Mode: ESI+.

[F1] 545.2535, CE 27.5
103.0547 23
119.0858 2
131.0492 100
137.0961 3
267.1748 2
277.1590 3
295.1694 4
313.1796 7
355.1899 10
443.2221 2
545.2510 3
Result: Tentative composition C33H37O7+. Confidence 0.74.
Peak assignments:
  545.2510 C33H37O7+ (precursor)
  355.1899 C22H27O4+
  313.1796 C20H25O3+
  131.0492 C9H7O+
  103.0547 C8H7+

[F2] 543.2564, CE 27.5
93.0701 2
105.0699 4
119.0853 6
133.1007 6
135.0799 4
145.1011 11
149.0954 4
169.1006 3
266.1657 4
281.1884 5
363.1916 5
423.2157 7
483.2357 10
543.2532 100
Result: Neutral losses: C2H4O2 to 483.2357. Low-mass fragments fit 145.1011 C11H13+, 119.0853 C9H11+, 105.0699 C8H9+, 93.0701 C7H9+.

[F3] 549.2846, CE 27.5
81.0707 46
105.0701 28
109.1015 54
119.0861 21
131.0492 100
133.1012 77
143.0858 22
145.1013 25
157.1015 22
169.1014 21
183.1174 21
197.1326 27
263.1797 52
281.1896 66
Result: Tentative composition C33H41O7+. Likely class: Prenol lipids. Confidence 0.79.
Peak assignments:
  281.1896 C20H25O+
  263.1797 C20H23+
  197.1326 C15H17+
  183.1174 C14H15+
  169.1014 C13H13+
  157.1015 C12H13+
  145.1013 C11H13+
  143.0858 C11H11+
  133.1012 C10H13+
  131.0492 C9H7O+
  119.0861 C9H11+
  109.1015 C8H13+
  105.0701 C8H9+
  81.0707 C6H9+

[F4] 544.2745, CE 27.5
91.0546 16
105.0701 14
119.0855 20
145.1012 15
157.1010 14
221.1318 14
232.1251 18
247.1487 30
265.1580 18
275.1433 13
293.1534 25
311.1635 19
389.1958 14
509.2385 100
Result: Neutral losses: H2O + NH3 to 509.2385. Low-mass fragments fit 157.1010 C12H13+, 145.1012 C11H13+, 119.0855 C9H11+, 105.0701 C8H9+, 91.0546 C7H7+. Possible markers: 91.0546 (benzyl or tropylium).

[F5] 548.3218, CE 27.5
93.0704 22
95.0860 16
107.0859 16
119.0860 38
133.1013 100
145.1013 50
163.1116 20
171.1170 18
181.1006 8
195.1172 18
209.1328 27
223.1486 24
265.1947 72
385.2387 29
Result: Ion C30H46NO8+, likely [M+NH4]+ of C30H42O8; structure open. Confidence 0.84.
Peak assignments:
  385.2387 C24H33O4+
  265.1947 C20H25+
  223.1486 C17H19+
  209.1328 C16H17+
  195.1172 C15H15+
  181.1006 C14H13+
  171.1170 C13H15+
  163.1116 C11H15O+
  145.1013 C11H13+
  133.1013 C10H13+
  119.0860 C9H11+
  107.0859 C8H11+
  95.0860 C7H11+
  93.0704 C7H9+
Possible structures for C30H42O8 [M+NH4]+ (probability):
  CC(=O)OC1CC2C(C)(C)OC(=O)CC(OC(C)=O)C2(C)C2CCC3(C)C(=CCC3C3COC(=O)C3)C12C 0.29
  none of these 0.71

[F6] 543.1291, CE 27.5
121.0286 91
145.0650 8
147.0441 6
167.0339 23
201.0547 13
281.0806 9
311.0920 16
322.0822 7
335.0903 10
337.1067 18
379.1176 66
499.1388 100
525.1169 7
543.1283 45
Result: Ion C30H23O10+, likely [M+H]+ of C30H22O10; structure open. Confidence 0.84.
Peak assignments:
  543.1283 C30H23O10+ (precursor)
  525.1169 C30H21O9+ loss of H2O
  499.1388 C29H23O8+ loss of CO2
  379.1176 C22H19O6+
  337.1067 C20H17O5+
  311.0920 C18H15O5+
  281.0806 C17H13O4+
  201.0547 C12H9O3+
  167.0339 C8H7O4+
  147.0441 C9H7O2+
  145.0650 C10H9O+
  121.0286 C7H5O2+

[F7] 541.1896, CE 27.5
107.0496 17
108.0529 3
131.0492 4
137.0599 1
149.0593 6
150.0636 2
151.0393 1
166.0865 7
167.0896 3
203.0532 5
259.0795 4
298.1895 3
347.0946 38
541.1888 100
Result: Tentative composition C23H34NaO13+. Confidence 0.81.
Peak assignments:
  541.1888 C23H34NaO13+ (precursor)
  347.0946 C12H20NaO10+
  259.0795 C9H16NaO7+
  203.0532 C6H12NaO6+
  151.0393 C8H7O3+
  149.0593 C9H9O2+
  131.0492 C9H7O+
  107.0496 C7H7O+

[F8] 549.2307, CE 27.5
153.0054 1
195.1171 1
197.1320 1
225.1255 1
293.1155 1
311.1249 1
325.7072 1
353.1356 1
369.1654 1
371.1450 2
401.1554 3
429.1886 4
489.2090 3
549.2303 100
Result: Ion C26H38NaO11+, likely [M+Na]+ of C26H38O11; structure open. Confidence 0.75.
Peak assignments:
  549.2303 C26H38NaO11+ (precursor)
  489.2090 C24H34NaO9+ loss of C2H4O2
  429.1886 C22H30NaO7+
  353.1356 C19H22NaO5+
  311.1249 C17H20NaO4+
  293.1155 C17H18NaO3+
  225.1255 C14H18NaO+
  197.1320 C15H17+
  195.1171 C15H15+

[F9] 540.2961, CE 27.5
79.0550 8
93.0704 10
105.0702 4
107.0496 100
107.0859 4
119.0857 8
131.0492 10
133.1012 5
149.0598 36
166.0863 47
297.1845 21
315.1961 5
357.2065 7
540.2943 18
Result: Ion C31H42NO7+, likely [M+H]+ of C31H41NO7; structure open. Likely class: Prenol lipids. Confidence 0.89.
Peak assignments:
  540.2943 C31H42NO7+ (precursor)
  357.2065 C22H29O4+
  315.1961 C20H27O3+
  297.1845 C20H25O2+
  166.0863 C9H12NO2+
  149.0598 C9H9O2+
  133.1012 C10H13+
  131.0492 C9H7O+
  119.0857 C9H11+
  107.0859 C8H11+
  107.0496 C7H7O+
  105.0702 C8H9+
  93.0704 C7H9+
  79.0550 C6H7+

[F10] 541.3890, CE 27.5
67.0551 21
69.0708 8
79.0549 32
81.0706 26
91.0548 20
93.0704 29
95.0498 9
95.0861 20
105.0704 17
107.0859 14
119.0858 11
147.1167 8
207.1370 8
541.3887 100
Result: Tentative composition C34H53O5+.
Peak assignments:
  541.3887 C34H53O5+ (precursor)
  147.1167 C11H15+
  119.0858 C9H11+
  107.0859 C8H11+
  105.0704 C8H9+
  95.0861 C7H11+
  95.0498 C6H7O+
  93.0704 C7H9+
  91.0548 C7H7+
  81.0706 C6H9+
  79.0549 C6H7+
  69.0708 C5H9+
  67.0551 C5H7+

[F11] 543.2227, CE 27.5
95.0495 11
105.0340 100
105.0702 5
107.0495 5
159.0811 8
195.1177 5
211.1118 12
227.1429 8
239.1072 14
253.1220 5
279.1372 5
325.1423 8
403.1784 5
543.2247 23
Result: Ion C29H35O10+, likely [M+H]+ of C29H34O10; structure open. Confidence 0.70.
Peak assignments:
  543.2247 C29H35O10+ (precursor)
  253.1220 C17H17O2+
  239.1072 C16H15O2+
  227.1429 C16H19O+
  211.1118 C15H15O+
  195.1177 C15H15+
  159.0811 C11H11O+
  107.0495 C7H7O+
  105.0702 C8H9+
  105.0340 C7H5O+
  95.0495 C6H7O+

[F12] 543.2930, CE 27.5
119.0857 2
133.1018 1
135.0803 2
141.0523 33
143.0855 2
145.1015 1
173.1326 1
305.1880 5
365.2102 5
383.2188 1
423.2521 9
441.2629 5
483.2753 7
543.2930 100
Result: Ion C29H44NaO8+, likely [M+Na]+ of C29H44O8; structure open. Confidence 0.73.
Peak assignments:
  543.2930 C29H44NaO8+ (precursor)
  483.2753 C29H39O6+ loss of H5NaO2
  305.1880 C20H26NaO+
  143.0855 C11H11+
  141.0523 C5H10NaO3+
  135.0803 C9H11O+
  133.1018 C10H13+
  119.0857 C9H11+
Possible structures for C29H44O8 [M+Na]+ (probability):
  C=C1C(OC(C)=O)CCC2(C)CC(O)C3=C(C)CC(OC(=O)C(C)C(C)O)C(C(OC(C)=O)C12)C3(C)C 0.35
  COC(=O)CCC(C)C1CCC2C3C(OC(C)=O)CC4COC(=O)CCC4(C)C3CC(OC(C)=O)C12C 0.06
  none of these 0.59

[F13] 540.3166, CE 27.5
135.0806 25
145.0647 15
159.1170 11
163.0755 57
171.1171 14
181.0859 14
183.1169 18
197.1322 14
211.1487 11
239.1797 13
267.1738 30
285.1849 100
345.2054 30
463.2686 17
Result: Tentative composition C28H46NO9+. Confidence 0.87.
Peak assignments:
  463.2686 C26H39O7+ loss of C2H7NO2
  345.2054 C21H29O4+
  285.1849 C19H25O2+
  267.1738 C19H23O+
  239.1797 C18H23+
  211.1487 C16H19+
  197.1322 C15H17+
  183.1169 C14H15+
  181.0859 C10H13O3+
  171.1171 C13H15+
  163.0755 C10H11O2+
  159.1170 C12H15+
  145.0647 C10H9O+
  135.0806 C9H11O+

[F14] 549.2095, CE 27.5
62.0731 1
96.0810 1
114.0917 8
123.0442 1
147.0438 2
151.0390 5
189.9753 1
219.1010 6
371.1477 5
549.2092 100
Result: Low-mass fragments fit 123.0442 C7H7O2+, 114.0917 C6H12NO+, 96.0810 C6H10N+.

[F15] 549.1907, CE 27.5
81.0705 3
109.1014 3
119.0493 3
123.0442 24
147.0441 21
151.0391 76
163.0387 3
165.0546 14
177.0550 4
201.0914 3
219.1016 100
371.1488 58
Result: Tentative formulas, best first: C34H29O7+ (95% of fragment height); C26H33N2O9S+ (95% of fragment height). The first would be C34H28O7 as [M+H]+. If C34H29O7+: main product ions: 219.1016 C13H15O3+, 165.0546 C9H9O3+, 151.0391 C8H7O3+, 147.0441 C9H7O2+, 123.0442 C7H7O2+.

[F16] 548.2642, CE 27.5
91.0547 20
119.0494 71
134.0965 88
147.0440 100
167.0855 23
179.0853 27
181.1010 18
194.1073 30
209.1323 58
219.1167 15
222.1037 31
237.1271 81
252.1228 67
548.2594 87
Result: Tentative formulas, best first: C32H38NO7+ (89% of fragment height). If C32H38NO7+: peaks explained: 252.1228 C13H18NO4+, 237.1271 C17H17O+, 219.1167 C17H15+, 209.1323 C16H17+, 181.1010 C14H13+, 179.0853 C14H11+, 167.0855 C13H11+, 147.0440 C9H7O2+, 134.0965 C9H12N+, 119.0494 C8H7O+, 91.0547 C7H7+.

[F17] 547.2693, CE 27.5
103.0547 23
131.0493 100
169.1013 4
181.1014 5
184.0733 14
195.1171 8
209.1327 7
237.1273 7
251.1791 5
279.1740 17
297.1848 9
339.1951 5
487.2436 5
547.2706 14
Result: Ion C33H39O7+, likely [M+H]+ of C33H38O7; structure open. Confidence 0.72.
Peak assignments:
  547.2706 C33H39O7+ (precursor)
  339.1951 C22H27O3+
  297.1848 C20H25O2+
  279.1740 C20H23O+
  251.1791 C19H23+
  237.1273 C17H17O+
  209.1327 C16H17+
  195.1171 C15H15+
  184.0733 C9H12O4+•
  181.1014 C14H13+
  169.1013 C13H13+
  131.0493 C9H7O+
  103.0547 C8H7+

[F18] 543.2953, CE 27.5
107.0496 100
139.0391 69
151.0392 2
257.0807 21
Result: Tentative formulas, best first: C31H43O8+ (96% of fragment height). If C31H43O8+: fragments: 257.0807 C15H13O4+, 139.0391 C7H7O3+, 107.0496 C7H7O+.

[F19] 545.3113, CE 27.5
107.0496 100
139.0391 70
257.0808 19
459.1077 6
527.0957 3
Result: Tentative composition C31H45O8+. Confidence 0.52.
Peak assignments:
  257.0808 C15H13O4+
  139.0391 C7H7O3+
  107.0496 C7H7O+

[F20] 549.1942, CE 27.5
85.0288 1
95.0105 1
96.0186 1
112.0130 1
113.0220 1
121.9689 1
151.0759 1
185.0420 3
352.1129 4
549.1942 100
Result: Tentative composition C25H34NaO12+. Confidence 0.87.
Peak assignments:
  549.1942 C25H34NaO12+ (precursor)
  352.1129 C15H21NaO8+•
  185.0420 C6H10NaO5+
  151.0759 C9H11O2+
  113.0220 C3H6NaO3+
  95.0105 C3H4NaO2+
  85.0288 C4H5O2+

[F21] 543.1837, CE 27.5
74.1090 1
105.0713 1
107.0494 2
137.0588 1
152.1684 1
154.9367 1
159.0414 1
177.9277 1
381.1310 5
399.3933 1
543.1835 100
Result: Tentatively Matairesinoside, COc1cc(CC2COC(=O)C2Cc2ccc(OC3OC(CO)C(O)C(O)C3O)c(OC)c2)ccc1O or a related isomer (C26H32O11, [M+Na]+). Confidence 0.52.
Peak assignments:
  543.1835 C26H32NaO11+ (precursor)
  381.1310 C20H22NaO6+
  159.0414 C8H8NaO2+
  107.0494 C7H7O+
Possible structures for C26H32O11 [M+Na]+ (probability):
  Matairesinoside, COc1cc(CC2COC(=O)C2Cc2ccc(OC3OC(CO)C(O)C(O)C3O)c(OC)c2)ccc1O 0.52
  Styraxlignolide c, COc1ccc(CC2C(=O)OCC2Cc2ccc(OC3OC(CO)C(O)C(O)C3O)c(OC)c2)cc1O 0.07
  none of these 0.41

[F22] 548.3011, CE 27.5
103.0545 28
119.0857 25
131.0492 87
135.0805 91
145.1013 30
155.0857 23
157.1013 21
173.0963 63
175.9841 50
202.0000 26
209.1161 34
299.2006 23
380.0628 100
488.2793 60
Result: Neutral losses: C2H4O2 to 488.2793. Low-mass fragments fit 157.1013 C12H13+, 155.0857 C12H11+, 145.1013 C11H13+, 135.0805 C9H11O+, 119.0857 C9H11+, 103.0545 C8H7+.

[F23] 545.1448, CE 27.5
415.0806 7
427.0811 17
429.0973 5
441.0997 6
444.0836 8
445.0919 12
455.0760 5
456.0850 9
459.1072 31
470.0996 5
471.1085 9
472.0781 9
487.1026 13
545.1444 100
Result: Ion C30H25O10+, likely [M+H]+ of C30H24O10; structure open. Confidence 0.89.
Peak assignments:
  545.1444 C30H25O10+ (precursor)
  487.1026 C27H19O9+ loss of C3H6O
  472.0781 C26H16O9+•
  471.1085 C27H19O8+ loss of C3H6O2
  470.0996 C27H18O8+•
  459.1072 C26H19O8+ loss of C4H6O2
  456.0850 C26H16O8+•
  455.0760 C26H15O8+ loss of C4H10O2
  445.0919 C25H17O8+
  444.0836 C25H16O8+•
  429.0973 C25H17O7+
  427.0811 C25H15O7+
  415.0806 C24H15O7+
Possible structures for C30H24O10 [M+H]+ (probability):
  Elsinochrome A, COc1c(O)c2c(=O)cc(OC)c3c4c(OC)cc(=O)c5c(O)c(OC)c6c(c(c1C(C(C)=O)C6C(C)=O)c23)c54 0.46
  COc1cc2c3cc(OC)c(O)c4c(=O)c(OC)c5c(c6c(c(OC)c(=O)c(c1O)c26)C(C(C)=O)C5C(C)=O)c43 0.07
  COc1c(O)c2c(=O)cc3c4c5c(cc(=O)c6c(O)c(OC)c(OC)c(c(c1OC)c24)c65)C(C(C)=O)C3C(C)=O 0.03
  none of these 0.44

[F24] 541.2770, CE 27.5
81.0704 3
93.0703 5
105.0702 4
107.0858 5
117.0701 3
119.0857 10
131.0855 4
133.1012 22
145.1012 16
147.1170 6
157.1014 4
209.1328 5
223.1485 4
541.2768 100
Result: Tentative composition C29H42NaO8+. Confidence 0.83.
Peak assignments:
  541.2768 C29H42NaO8+ (precursor)
  223.1485 C17H19+
  209.1328 C16H17+
  157.1014 C12H13+
  147.1170 C11H15+
  145.1012 C11H13+
  133.1012 C10H13+
  131.0855 C10H11+
  119.0857 C9H11+
  117.0701 C9H9+
  107.0858 C8H11+
  105.0702 C8H9+
  93.0703 C7H9+
  81.0704 C6H9+

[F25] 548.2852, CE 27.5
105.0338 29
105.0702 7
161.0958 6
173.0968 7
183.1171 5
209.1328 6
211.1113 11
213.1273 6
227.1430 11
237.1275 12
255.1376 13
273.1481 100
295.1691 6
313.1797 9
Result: Tentative formulas, best first: C29H42NO9+ (88% of fragment height). If C29H42NO9+: fragments: 313.1797 C20H25O3+, 295.1691 C20H23O2+, 273.1481 C17H21O3+, 255.1376 C17H19O2+, 237.1275 C17H17O+, 227.1430 C16H19O+, 213.1273 C15H17O+, 211.1113 C15H15O+, 209.1328 C16H17+, 183.1171 C14H15+, 173.0968 C12H13O+, 161.0958 C11H13O+, 105.0702 C8H9+, 105.0338 C7H5O+.

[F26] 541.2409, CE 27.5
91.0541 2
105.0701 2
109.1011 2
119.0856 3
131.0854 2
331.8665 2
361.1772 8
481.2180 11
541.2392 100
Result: Ion C28H38NaO9+, likely [M+Na]+ of C28H38O9; structure open. Confidence 0.90.
Peak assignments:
  541.2392 C28H38NaO9+ (precursor)
  361.1772 C22H26NaO3+
  131.0854 C10H11+
  119.0856 C9H11+
  109.1011 C8H13+
  105.0701 C8H9+
  91.0541 C7H7+
Possible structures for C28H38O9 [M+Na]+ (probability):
  Albopilosin A, derivative of, C=C1C(=O)C23C(OC(C)=O)CC4C(C)(COC(C)=O)CCCC4(C)C2CC(OC(C)=O)C1C3OC(C)=O 0.30
  C=C1C(OC(C)=O)CCC2(C)C(OC(C)=O)C(OC(C)=O)C3=C(C)C(=O)CC(C(OC(C)=O)C12)C3(C)C 0.11
  CC(=O)OC1CC(OC(C)=O)C2(C)C(CC(OC(C)=O)C3(C)C4=CC(=O)OC(=O)C4(C)CCC32)C1(C)C 0.08
  none of these 0.51

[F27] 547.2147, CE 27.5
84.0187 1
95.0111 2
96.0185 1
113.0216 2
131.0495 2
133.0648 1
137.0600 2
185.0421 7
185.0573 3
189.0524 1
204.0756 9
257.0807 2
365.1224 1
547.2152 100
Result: Tentative composition C26H36NaO11+. Confidence 0.88.
Peak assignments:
  547.2152 C26H36NaO11+ (precursor)
  365.1224 C18H21O8+
  257.0807 C15H13O4+
  204.0756 C10H13NaO3+•
  189.0524 C9H10NaO3+
  185.0573 C10H10NaO2+
  185.0421 C6H10NaO5+
  137.0600 C8H9O2+
  133.0648 C9H9O+
  131.0495 C9H7O+
  113.0216 C3H6NaO3+
  95.0111 C3H4NaO2+

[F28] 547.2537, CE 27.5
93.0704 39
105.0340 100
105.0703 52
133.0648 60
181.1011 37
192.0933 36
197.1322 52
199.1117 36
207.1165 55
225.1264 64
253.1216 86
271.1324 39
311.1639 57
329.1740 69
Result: Tentatively CC(=O)OC12COC1CC(O)C1(C)C(O)C(O)C3=C(C)C(O)CC3(C(C)(C)O)C(OC(=O)c3ccccc3)C21 or a related isomer (C29H38O10, [M+H]+). Confidence 0.51.
Peak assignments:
  311.1639 C20H23O3+
  271.1324 C17H19O3+
  253.1216 C17H17O2+
  207.1165 C16H15+
  199.1117 C14H15O+
  197.1322 C15H17+
  192.0933 C15H12+•
  181.1011 C14H13+
  133.0648 C9H9O+
  105.0703 C8H9+
  105.0340 C7H5O+
  93.0704 C7H9+
Possible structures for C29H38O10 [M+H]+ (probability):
  CC(=O)OC12COC1CC(O)C1(C)C(O)C(O)C3=C(C)C(O)CC3(C(C)(C)O)C(OC(=O)c3ccccc3)C21 0.17
  none of these 0.83

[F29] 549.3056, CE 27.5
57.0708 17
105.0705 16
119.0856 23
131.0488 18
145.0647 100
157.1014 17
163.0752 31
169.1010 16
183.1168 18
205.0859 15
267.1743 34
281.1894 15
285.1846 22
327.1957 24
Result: Ion C30H45O9+, likely [M+H]+ of C30H44O9; structure open. Confidence 0.75.
Peak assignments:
  327.1957 C21H27O3+
  285.1846 C19H25O2+
  281.1894 C20H25O+
  267.1743 C19H23O+
  205.0859 C12H13O3+
  183.1168 C14H15+
  169.1010 C13H13+
  163.0752 C10H11O2+
  157.1014 C12H13+
  145.0647 C10H9O+
  131.0488 C9H7O+
  119.0856 C9H11+
  105.0705 C8H9+
  57.0708 C4H9+

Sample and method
Source given for the study: Taxus wallichiana var. chinensis
MS platform: Q Exactive
Project: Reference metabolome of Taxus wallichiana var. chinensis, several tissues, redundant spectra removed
